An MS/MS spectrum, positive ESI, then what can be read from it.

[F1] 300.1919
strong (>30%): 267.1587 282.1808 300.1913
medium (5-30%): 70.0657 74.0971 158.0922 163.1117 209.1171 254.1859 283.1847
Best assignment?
Tentative composition C14H26N3O4+. A better scan would help confirm this. Observed at 178 s.
Annotated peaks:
70.0657 = C4H8N+
74.0971 = C4H12N+
158.0922 = C6H12N3O2+
163.1117 = C11H15O+
209.1171 = C12H17O3+ (C2H9N3O lost)
254.1859 = C13H24N3O2+ (CH2O2 lost)
267.1587 = C13H21N3O3+•
282.1808 = C14H24N3O3+ (H2O lost)
300.1913 = precursor

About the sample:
Species: Homo sapiens
Acquired on: Q Exactive
Study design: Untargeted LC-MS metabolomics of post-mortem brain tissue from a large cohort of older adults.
This injection: material: brain tissue
Dataset: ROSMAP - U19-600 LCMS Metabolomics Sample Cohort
Keywords: brain
